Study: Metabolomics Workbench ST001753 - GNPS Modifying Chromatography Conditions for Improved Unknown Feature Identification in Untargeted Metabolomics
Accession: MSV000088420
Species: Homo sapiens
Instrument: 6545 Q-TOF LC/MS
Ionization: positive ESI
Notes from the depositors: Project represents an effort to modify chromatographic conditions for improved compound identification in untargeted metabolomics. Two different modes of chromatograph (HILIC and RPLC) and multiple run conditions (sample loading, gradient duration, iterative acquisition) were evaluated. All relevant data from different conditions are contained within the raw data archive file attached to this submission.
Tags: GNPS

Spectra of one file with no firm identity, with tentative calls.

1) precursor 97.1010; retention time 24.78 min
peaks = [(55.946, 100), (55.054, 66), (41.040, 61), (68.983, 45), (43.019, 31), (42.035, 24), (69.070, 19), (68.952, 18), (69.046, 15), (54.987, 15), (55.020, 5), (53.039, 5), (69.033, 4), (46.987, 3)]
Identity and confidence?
Ion formula probably C7H13+. This spectrum alone may not be enough to confirm it. Some main peaks are unassigned, so the spectrum may be mixed.

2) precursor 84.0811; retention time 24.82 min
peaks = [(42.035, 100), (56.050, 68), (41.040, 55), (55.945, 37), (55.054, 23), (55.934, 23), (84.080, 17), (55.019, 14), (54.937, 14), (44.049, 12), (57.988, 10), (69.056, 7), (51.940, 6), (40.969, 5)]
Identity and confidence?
Mass differences fit C2H4 to 56.050, C3H6 to 42.035. Small ions: 56.050 C3H6N+, 55.054 C4H7+, 44.049 C2H6N+. No confident formula. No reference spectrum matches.

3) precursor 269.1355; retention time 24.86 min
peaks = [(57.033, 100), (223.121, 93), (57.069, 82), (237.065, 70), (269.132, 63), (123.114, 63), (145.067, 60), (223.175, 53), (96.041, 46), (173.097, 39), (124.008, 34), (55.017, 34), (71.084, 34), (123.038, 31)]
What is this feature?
Small ions: 57.069 C4H9+, 57.033 C3H5O+, 55.017 C3H3O+. No confident formula. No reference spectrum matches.
